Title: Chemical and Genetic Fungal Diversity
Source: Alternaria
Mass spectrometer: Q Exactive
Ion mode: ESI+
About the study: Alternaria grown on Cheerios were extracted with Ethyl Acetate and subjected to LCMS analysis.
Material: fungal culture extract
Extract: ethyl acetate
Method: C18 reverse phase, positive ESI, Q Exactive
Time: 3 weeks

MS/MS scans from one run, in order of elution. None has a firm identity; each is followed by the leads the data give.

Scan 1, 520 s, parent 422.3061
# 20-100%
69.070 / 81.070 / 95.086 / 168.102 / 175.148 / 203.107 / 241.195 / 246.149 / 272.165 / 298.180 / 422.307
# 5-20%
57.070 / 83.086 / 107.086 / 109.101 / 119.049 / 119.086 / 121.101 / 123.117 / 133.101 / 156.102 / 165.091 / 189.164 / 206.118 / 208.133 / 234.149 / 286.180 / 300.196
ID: Best ion formula, uncertain: C28H40NO2+. (p = 0.77).
Peaks: 57.070 C4H9+; 69.070 C5H9+; 81.070 C6H9+; 83.086 C6H11+; 95.086 C7H11+; 107.086 C8H11+; 109.101 C8H13+; 119.049 C8H7O+; 119.086 C9H11+; 123.117 C9H15+; 133.101 C10H13+; 156.102 C8H14NO2+; 165.091 C10H13O2+; 168.102 C9H14NO2+; 175.148 C13H19+; 189.164 C14H21+; 203.107 C13H15O2+; 206.118 C12H16NO2+; 208.133 C12H18NO2+; 234.149 C14H20NO2+; 241.195 C18H25+; 246.149 C15H20NO2+; 272.165 C17H22NO2+; 286.180 C18H24NO2+; 298.180 C19H24NO2+; 300.196 C19H26NO2+; 422.307 C28H40NO2+ (precursor)

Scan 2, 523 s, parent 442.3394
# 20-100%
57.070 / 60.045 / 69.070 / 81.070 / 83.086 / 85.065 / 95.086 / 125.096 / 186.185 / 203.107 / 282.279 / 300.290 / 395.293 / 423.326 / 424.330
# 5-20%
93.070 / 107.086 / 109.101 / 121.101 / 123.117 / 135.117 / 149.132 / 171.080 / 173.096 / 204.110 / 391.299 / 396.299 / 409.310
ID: Best ion formula, uncertain: C29H45O3+. The selected precursor is its M+1 isotope peak. (p = 0.79)

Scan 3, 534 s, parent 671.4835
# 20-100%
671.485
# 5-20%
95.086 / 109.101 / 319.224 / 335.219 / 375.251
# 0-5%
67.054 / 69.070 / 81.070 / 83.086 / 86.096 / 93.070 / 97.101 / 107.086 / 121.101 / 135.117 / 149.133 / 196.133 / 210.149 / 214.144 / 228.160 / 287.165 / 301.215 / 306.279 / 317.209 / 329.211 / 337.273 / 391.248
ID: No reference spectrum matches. Formula: undetermined. Fragments with one fitting formula: 149.133 C11H17+, 135.117 C10H15+, 109.101 C8H13+, 107.086 C8H11+, 97.101 C7H13+, 95.086 C7H11+, 93.070 C7H9+, 86.096 C5H12N+, 83.086 C6H11+, 81.070 C6H9+, 69.070 C5H9+, 67.054 C5H7+. Often a marker: 86.096 (leucine or isoleucine immonium); isomers are possible.

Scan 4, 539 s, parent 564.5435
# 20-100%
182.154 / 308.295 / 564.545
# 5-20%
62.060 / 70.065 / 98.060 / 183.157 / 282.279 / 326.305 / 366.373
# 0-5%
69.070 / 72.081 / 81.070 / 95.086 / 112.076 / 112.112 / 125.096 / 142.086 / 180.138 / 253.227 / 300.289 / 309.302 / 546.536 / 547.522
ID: Best ion formula, uncertain: C35H70N3O2+. This ion alone may not settle the call. (p = 0.52).
Peaks: 62.060 C2H8NO+; 70.065 C4H8N+; 98.060 C5H8NO+; 182.154 C11H20NO+; 282.279 C18H36NO+; 300.289 C18H38NO2+; 308.295 C20H38NO+; 326.305 C20H40NO2+; 366.373 C24H48NO+; 564.545 C35H70N3O2+ (precursor)

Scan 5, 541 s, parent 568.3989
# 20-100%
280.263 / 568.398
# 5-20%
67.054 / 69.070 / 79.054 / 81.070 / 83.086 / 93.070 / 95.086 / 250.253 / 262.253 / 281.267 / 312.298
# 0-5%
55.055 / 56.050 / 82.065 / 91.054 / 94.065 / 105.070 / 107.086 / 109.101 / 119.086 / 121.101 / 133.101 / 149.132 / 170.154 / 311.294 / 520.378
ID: Best ion formula, uncertain: C35H54NO5+. (p = 0.81).
Peaks: 67.054 C5H7+; 69.070 C5H9+; 79.054 C6H7+; 81.070 C6H9+; 83.086 C6H11+; 93.070 C7H9+; 94.065 C6H8N+; 95.086 C7H11+; 109.101 C8H13+; 133.101 C10H13+; 149.132 C11H17+; 170.154 C10H20NO+; 250.253 C17H32N+; 262.253 C18H32N+; 280.263 C18H34NO+; 568.398 C35H54NO5+ (precursor)

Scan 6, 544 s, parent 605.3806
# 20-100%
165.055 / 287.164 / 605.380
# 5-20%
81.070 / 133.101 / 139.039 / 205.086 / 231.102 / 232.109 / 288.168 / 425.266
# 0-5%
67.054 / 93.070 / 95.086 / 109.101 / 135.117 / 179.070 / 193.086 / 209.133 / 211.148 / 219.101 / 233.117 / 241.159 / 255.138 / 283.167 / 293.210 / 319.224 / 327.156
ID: Best ion formula, uncertain: C36H54NaO6+. This scan alone may not settle the call. (p = 0.64).
Peaks: 67.054 C5H7+; 81.070 C6H9+; 93.070 C7H9+; 95.086 C7H11+; 109.101 C8H13+; 133.101 C10H13+; 135.117 C10H15+; 139.039 C7H7O3+; 165.055 C9H9O3+; 179.070 C10H11O3+; 193.086 C11H13O3+; 205.086 C12H13O3+; 209.133 C16H17+; 219.101 C13H15O3+; 231.102 C14H15O3+; 233.117 C14H17O3+; 255.138 C17H19O2+; 283.167 C17H24NaO2+; 287.164 C18H23O3+; 319.224 C18H32NaO3+; 425.266 C25H38NaO4+; 605.380 C36H54NaO6+ (precursor)

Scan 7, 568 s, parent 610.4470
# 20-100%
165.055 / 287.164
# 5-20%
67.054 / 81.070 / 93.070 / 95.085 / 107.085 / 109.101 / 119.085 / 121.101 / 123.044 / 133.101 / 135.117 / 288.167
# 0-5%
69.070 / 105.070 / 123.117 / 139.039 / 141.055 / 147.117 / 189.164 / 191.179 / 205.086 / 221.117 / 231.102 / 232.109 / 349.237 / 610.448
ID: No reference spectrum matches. Candidate ion formulas, none certain: C38H60NO5+ (95% of fragment height). Assuming C38H60NO5+: fragment formulas: 287.164 C18H23O3+, 165.055 C9H9O3+, 147.117 C11H15+, 135.117 C10H15+, 133.101 C10H13+, 123.044 C7H7O2+, 119.085 C9H11+, 109.101 C8H13+, 107.085 C8H11+, 95.085 C7H11+, 93.070 C7H9+, 81.070 C6H9+, 67.054 C5H7+.

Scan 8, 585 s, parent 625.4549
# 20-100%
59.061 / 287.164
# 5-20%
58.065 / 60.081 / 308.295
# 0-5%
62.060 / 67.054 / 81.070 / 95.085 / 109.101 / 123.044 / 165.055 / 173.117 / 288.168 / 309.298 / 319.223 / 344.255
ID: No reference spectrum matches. Formula: undetermined. Fragments with one fitting formula: 60.081 C3H10N+, 59.061 C2H7N2+, 58.065 C3H8N+.

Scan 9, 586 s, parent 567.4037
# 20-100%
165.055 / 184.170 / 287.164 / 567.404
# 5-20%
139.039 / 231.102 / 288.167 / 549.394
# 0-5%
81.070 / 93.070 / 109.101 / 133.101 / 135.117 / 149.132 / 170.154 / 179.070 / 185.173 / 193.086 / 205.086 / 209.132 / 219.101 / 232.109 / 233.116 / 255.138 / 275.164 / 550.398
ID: Ion C36H55O5+, likely [M+H]+ of C36H54O5; structure open. (p = 0.79).
Peaks: 139.039 C7H7O3+; 165.055 C9H9O3+; 205.086 C12H13O3+; 231.102 C14H15O3+; 287.164 C18H23O3+; 549.394 C36H53O4+; 567.404 C36H55O5+ (precursor)

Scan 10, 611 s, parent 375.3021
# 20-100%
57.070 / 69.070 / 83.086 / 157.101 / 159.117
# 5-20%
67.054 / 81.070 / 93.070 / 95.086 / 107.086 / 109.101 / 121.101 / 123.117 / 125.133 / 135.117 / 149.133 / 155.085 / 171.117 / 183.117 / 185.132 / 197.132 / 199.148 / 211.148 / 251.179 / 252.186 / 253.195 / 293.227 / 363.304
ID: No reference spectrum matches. Formula: undetermined. Fragments with one fitting formula: 171.117 C13H15+, 159.117 C12H15+, 157.101 C12H13+, 155.085 C12H11+, 149.133 C11H17+, 135.117 C10H15+, 125.133 C9H17+, 123.117 C9H15+, 109.101 C8H13+, 107.086 C8H11+, 95.086 C7H11+, 93.070 C7H9+, 83.086 C6H11+, 81.070 C6H9+, 69.070 C5H9+, 67.054 C5H7+, 57.070 C4H9+.

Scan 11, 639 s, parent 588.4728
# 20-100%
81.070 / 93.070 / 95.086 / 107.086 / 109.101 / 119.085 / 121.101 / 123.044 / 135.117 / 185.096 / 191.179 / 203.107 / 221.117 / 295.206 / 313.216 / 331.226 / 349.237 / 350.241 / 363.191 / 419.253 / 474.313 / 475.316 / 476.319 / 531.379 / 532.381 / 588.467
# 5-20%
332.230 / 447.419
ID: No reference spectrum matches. Formula: undetermined. Fragments with one fitting formula: 135.117 C10H15+, 123.044 C7H7O2+, 119.085 C9H11+, 109.101 C8H13+, 107.086 C8H11+, 95.086 C7H11+, 93.070 C7H9+, 81.070 C6H9+.

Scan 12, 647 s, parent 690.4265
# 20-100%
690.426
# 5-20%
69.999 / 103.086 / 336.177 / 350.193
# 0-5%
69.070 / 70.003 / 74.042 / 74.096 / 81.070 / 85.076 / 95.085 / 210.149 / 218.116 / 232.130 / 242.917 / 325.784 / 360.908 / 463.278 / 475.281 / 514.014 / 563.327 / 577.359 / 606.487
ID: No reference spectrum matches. Formula: undetermined. Fragments with one fitting formula: 103.086 C4H11N2O+, 95.085 C7H11+, 85.076 C4H9N2+, 81.070 C6H9+, 74.096 C4H12N+, 69.070 C5H9+.

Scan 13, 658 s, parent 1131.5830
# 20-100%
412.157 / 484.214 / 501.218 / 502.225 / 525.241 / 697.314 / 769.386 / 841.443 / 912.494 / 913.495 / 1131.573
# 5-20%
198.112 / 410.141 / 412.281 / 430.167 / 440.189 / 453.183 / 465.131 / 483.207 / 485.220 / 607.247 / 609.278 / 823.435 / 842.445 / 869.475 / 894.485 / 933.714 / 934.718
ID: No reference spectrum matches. Formula: undetermined.

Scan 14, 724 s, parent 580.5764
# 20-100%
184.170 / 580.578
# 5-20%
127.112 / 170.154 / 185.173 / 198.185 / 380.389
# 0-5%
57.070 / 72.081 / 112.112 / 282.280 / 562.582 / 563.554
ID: Ion C36H74N3O2+, likely [M+H]+ of C36H73N3O2; structure open. Class: Fatty Acyls. (p = 0.86).
Peaks: 127.112 C8H15O+; 170.154 C10H20NO+; 184.170 C11H22NO+; 198.185 C12H24NO+; 380.389 C25H50NO+; 580.578 C36H74N3O2+ (precursor)

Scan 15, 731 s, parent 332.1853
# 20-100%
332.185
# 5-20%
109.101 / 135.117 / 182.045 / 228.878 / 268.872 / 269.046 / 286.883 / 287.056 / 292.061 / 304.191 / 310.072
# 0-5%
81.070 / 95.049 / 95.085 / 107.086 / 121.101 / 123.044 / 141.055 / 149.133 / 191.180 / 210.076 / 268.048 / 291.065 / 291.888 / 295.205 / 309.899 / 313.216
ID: Best ion formula, uncertain: C19H26NO4+.
